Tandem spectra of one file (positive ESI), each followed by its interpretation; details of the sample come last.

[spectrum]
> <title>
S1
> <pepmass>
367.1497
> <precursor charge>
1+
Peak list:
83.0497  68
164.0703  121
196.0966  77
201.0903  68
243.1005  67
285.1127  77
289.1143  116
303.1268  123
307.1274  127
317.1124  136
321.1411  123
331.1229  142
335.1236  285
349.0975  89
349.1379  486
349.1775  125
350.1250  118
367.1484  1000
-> Precursor loses NH3 to 350.1250, CH4O to 335.1236, C8H13NO5 to 164.0703. Low-mass fragments fit 83.0497 C5H7O+. tR 3.8 min.

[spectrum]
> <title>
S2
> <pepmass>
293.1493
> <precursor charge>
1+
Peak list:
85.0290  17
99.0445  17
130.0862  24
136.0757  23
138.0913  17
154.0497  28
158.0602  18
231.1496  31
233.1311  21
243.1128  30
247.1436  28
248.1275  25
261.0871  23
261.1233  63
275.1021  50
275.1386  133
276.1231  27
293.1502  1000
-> The ion is C15H21N2O4+. tR 3.8 min.
Annotated peaks: m/z 293.1502 C15H21N2O4+ (precursor); m/z 276.1231 C15H18NO4+ (loss of NH3); m/z 261.1233 C14H17N2O3+ (loss of CH4O); m/z 243.1128 C14H15N2O2+ (loss of CH6O2); m/z 231.1496 C14H19N2O+ (loss of CH2O3); m/z 158.0602 C10H8NO+ (loss of C5H13NO3); m/z 154.0497 C7H8NO3+ (loss of C8H13NO); m/z 138.0913 C8H12NO+ (loss of C7H9NO3); m/z 136.0757 C8H10NO+ (loss of C7H11NO3); m/z 130.0862 C6H12NO2+ (loss of C9H9NO2); m/z 99.0445 C5H7O2+ (loss of C10H14N2O2); m/z 85.0290 C4H5O2+

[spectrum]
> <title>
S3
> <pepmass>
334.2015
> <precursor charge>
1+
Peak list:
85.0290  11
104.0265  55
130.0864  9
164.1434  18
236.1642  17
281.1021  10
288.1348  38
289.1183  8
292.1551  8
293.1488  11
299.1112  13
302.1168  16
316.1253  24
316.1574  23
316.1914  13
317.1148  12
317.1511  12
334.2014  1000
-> Tentative composition C19H28NO4+. tR 3.8 min.
Annotated peaks: m/z 334.2014 C19H28NO4+ (precursor); m/z 316.1914 C19H26NO3+ (loss of H2O); m/z 292.1551 C16H22NO4+ (loss of C3H6); m/z 236.1642 C14H22NO2+ (loss of C5H6O2); m/z 164.1434 C11H18N+ (loss of C8H10O4); m/z 130.0864 C6H12NO2+; m/z 104.0265 C7H4O+•; m/z 85.0290 C4H5O2+

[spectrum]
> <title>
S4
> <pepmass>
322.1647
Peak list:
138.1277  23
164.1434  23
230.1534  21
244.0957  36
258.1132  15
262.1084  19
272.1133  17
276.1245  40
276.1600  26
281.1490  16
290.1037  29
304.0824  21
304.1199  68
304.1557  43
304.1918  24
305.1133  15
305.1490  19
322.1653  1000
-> Likely formula C17H23NO5 ([M+H]+, ion C17H24NO5+). tR 3.8 min.

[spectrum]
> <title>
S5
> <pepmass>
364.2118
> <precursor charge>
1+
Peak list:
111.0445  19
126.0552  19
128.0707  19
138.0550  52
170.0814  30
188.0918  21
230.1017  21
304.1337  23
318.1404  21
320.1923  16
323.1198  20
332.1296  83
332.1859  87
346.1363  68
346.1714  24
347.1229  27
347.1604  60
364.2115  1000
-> Likely formula C20H29NO5 ([M+H]+, ion C20H30NO5+). tR 3.9 min.

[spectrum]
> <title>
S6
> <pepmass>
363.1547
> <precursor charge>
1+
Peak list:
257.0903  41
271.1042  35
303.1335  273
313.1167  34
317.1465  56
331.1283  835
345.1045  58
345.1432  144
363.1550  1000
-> Likely formula C18H22N2O6 ([M+H]+, ion C18H23N2O6+). tR 3.9 min.

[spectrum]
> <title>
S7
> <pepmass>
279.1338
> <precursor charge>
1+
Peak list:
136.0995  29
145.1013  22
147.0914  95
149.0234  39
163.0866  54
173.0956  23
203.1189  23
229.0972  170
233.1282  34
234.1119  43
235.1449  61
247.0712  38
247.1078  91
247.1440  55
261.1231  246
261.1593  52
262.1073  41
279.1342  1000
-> Likely formula C14H18N2O4 ([M+H]+, ion C14H19N2O4+). tR 3.9 min.
Annotated peaks: m/z 279.1342 C14H19N2O4+ (precursor); m/z 262.1073 C14H16NO4+ (loss of NH3); m/z 261.1231 C14H17N2O3+ (loss of H2O); m/z 247.1078 C13H15N2O3+ (loss of CH4O); m/z 235.1449 C13H19N2O2+ (loss of CO2); m/z 233.1282 C13H17N2O2+ (loss of CH2O2); m/z 229.0972 C13H13N2O2+ (loss of CH6O2); m/z 203.1189 C12H15N2O+ (loss of C2H4O3); m/z 173.0956 C12H13O+ (loss of C2H6N2O3); m/z 163.0866 C9H11N2O+ (loss of C5H8O3); m/z 149.0234 C8H5O3+ (loss of C6H14N2O); m/z 147.0914 C9H11N2+ (loss of C5H8O4); m/z 145.1013 C11H13+ (loss of C3H6N2O4); m/z 136.0995 C8H12N2+•

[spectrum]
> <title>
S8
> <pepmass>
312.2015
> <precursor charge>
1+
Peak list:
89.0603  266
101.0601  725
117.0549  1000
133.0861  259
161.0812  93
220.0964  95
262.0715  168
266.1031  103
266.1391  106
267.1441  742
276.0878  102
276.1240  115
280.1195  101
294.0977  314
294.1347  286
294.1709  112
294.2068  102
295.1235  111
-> Likely formula C13H26O7 ([M+NH4]+, ion C13H30NO7+). tR 3.9 min.
Annotated peaks: m/z 267.1441 C11H23O7+ (loss of C2H7N); m/z 161.0812 C7H13O4+ (loss of C6H17NO3); m/z 133.0861 C6H13O3+ (loss of C7H17NO4); m/z 117.0549 C5H9O3+ (loss of C8H21NO4); m/z 101.0601 C5H9O2+; m/z 89.0603 C4H9O2+

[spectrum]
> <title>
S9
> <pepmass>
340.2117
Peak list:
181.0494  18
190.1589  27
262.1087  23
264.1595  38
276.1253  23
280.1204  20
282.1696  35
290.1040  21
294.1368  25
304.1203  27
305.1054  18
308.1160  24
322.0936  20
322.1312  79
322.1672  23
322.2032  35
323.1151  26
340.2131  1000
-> Unassigned. tR 3.9 min.

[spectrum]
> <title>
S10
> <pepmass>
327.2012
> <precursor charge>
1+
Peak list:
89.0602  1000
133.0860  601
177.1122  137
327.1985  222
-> Tentatively heptaethylene glycol, OCCOCCOCCOCCOCCOCCOCCO or a related isomer (C14H30O8, [M+H]+). tR 3.9 min.
Annotated peaks: m/z 327.1985 C14H31O8+ (precursor); m/z 177.1122 C8H17O4+ (loss of C6H14O4); m/z 133.0860 C6H13O3+ (loss of C8H18O5); m/z 89.0602 C4H9O2+
Ranked candidates for C14H30O8 [M+H]+: heptaethylene glycol, OCCOCCOCCOCCOCCOCCOCCO: 0.14; not listed: 0.86

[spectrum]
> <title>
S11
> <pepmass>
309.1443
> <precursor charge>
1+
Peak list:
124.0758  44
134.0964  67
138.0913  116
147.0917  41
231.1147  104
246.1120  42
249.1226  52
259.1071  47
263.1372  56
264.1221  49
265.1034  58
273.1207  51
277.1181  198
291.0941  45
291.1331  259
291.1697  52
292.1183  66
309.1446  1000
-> Tentative composition C15H21N2O5+. tR 3.9 min.

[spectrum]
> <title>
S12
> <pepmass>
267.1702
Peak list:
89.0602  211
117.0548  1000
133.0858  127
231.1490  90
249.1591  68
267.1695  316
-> Low-mass fragments fit 133.0858 C6H13O3+, 117.0548 C5H9O3+, 89.0602 C4H9O2+. Possible markers: 89.0602 (polyethylene glycol unit). tR 3.9 min.

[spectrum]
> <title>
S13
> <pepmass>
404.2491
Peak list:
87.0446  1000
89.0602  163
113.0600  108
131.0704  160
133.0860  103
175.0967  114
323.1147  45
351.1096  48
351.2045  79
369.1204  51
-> Low-mass fragments fit 133.0860 C6H13O3+, 131.0704 C6H11O3+, 113.0600 C6H9O2+, 89.0602 C4H9O2+, 87.0446 C4H7O2+. Possible markers: 89.0602 (polyethylene glycol unit). tR 3.9 min.

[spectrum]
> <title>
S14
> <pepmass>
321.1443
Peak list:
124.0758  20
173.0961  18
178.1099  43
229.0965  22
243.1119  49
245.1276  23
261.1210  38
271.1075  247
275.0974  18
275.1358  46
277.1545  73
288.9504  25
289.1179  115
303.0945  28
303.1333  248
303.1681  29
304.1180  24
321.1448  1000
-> Likely formula C16H20N2O5 ([M+H]+, ion C16H21N2O5+). tR 4.0 min.

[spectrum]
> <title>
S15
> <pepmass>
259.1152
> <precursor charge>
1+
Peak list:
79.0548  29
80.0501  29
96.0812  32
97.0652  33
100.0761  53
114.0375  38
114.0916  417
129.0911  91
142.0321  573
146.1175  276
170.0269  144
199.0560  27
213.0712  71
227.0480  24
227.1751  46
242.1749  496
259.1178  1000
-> Low-mass fragments fit 129.0911 C7H13O2+, 114.0916 C6H12NO+, 100.0761 C5H10NO+, 97.0652 C6H9O+, 96.0812 C6H10N+, 80.0501 C5H6N+. tR 4.0 min.

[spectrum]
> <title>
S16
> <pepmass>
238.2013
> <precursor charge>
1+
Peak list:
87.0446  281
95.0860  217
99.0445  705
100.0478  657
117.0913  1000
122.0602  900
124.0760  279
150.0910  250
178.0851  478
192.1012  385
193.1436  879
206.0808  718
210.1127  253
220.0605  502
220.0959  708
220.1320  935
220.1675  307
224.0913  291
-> Tentative composition C11H28NO4+. This spectrum alone may not be enough to confirm it. tR 4.0 min.

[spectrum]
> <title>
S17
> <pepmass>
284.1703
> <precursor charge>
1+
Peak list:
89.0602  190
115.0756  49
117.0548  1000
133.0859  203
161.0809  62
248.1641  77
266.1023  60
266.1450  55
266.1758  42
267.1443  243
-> Tentatively COC(=O)COCCOCCOCCOCCO (C11H22O7, [M+NH4]+). tR 4.0 min.
Annotated peaks: m/z 267.1443 C11H23O7+ (loss of NH3); m/z 133.0859 C6H13O3+ (loss of C5H13NO4); m/z 117.0548 C5H9O3+ (loss of C6H17NO4); m/z 115.0756 C6H11O2+ (loss of C5H15NO5); m/z 89.0602 C4H9O2+ (loss of C7H17NO5)
Ranked candidates for C11H22O7 [M+NH4]+: COC(=O)COCCOCCOCCOCCO: 0.66; not listed: 0.34

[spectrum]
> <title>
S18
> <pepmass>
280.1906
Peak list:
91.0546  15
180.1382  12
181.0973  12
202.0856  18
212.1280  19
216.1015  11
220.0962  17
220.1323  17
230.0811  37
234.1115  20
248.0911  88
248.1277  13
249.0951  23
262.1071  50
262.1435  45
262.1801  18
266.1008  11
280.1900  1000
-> Tentative composition C16H26NO3+. This spectrum alone may not be enough to confirm it. tR 4.0 min.

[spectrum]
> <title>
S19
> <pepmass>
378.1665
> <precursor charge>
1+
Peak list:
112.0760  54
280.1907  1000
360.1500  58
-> Precursor loses H3PO4 to 280.1907. Low-mass fragments fit 112.0760 C6H10NO+. tR 4.0 min.

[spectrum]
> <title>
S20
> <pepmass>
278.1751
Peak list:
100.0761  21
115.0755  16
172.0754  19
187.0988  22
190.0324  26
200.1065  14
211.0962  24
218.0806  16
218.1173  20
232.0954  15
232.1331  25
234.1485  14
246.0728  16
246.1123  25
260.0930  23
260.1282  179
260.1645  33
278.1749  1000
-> The ion is C16H24NO3+. tR 4.0 min.

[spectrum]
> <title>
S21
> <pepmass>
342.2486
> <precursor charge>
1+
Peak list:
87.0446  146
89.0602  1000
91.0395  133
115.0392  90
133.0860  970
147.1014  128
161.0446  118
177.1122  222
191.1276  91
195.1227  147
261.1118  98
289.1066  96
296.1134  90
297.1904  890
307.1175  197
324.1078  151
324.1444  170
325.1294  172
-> Likely formula C15H32O7 ([M+NH4]+, ion C15H36NO7+). tR 4.0 min.
Annotated peaks: m/z 195.1227 C8H19O5+ (loss of C7H17NO2); m/z 177.1122 C8H17O4+ (loss of C7H19NO3); m/z 161.0446 C6H9O5+ (loss of C9H27NO2); m/z 147.1014 C7H15O3+ (loss of C8H21NO4); m/z 133.0860 C6H13O3+; m/z 115.0392 C5H7O3+; m/z 91.0395 C3H7O3+; m/z 89.0602 C4H9O2+; m/z 87.0446 C4H7O2+

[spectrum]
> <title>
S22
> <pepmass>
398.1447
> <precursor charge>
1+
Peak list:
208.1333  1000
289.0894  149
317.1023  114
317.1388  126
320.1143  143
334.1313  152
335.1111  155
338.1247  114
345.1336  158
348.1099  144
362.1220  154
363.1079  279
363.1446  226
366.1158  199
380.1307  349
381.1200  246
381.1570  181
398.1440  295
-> Tentative composition C18H24NO9+. tR 4.1 min.

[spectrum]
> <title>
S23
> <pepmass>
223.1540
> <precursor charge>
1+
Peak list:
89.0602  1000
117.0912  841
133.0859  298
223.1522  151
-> Tentatively 3,6,9,12-Tetraoxatetradecan-1-ol, CCOCCOCCOCCOCCO (C10H22O5, [M+H]+). tR 4.1 min.
Annotated peaks: m/z 223.1522 C10H23O5+ (precursor); m/z 133.0859 C6H13O3+ (loss of C4H10O2); m/z 117.0912 C6H13O2+ (loss of C4H10O3); m/z 89.0602 C4H9O2+ (loss of C6H14O3)
Ranked candidates for C10H22O5 [M+H]+: 3,6,9,12-Tetraoxatetradecan-1-ol, CCOCCOCCOCCOCCO: 0.57; not listed: 0.43

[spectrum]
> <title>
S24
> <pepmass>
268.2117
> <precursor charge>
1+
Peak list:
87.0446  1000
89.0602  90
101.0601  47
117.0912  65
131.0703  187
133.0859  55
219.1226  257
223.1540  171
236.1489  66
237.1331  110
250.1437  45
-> Likely formula C12H26O5 ([M+NH4]+, ion C12H30NO5+). tR 4.1 min.
Annotated peaks: m/z 223.1540 C10H23O5+ (loss of C2H7N); m/z 133.0859 C6H13O3+ (loss of C6H17NO2); m/z 131.0703 C6H11O3+ (loss of C6H19NO2); m/z 117.0912 C6H13O2+ (loss of C6H17NO3); m/z 101.0601 C5H9O2+ (loss of C7H21NO3); m/z 89.0602 C4H9O2+ (loss of C8H21NO3); m/z 87.0446 C4H7O2+ (loss of C8H23NO3)

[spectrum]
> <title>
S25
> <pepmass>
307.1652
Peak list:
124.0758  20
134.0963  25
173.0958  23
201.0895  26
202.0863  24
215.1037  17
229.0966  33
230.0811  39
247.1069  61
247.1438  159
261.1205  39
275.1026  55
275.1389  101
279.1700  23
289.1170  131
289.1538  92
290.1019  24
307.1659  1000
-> Tentative composition C16H23N2O4+. tR 4.1 min.
Annotated peaks: m/z 307.1659 C16H23N2O4+ (precursor); m/z 279.1700 C15H23N2O3+ (loss of CO); m/z 275.1389 C15H19N2O3+ (loss of CH4O); m/z 247.1438 C14H19N2O2+ (loss of C2H4O2); m/z 230.0811 C13H12NO3+ (loss of C3H11NO); m/z 215.1037 C9H15N2O4+ (loss of C7H8); m/z 202.0863 C12H12NO2+ (loss of C4H11NO2); m/z 173.0958 C12H13O+ (loss of C4H10N2O3); m/z 134.0963 C9H12N+ (loss of C7H11NO4); m/z 124.0758 C7H10NO+ (loss of C9H13NO3)

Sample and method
Organism listed for the study: Microbiota
Acquired on: Q Exactive
Method: Q Exactive
Material: coral reef dissolved organic matter
Project: 190325 TX CU18 MCSMAC MeOH H20 FA
Tags: DOM, Coral Reef
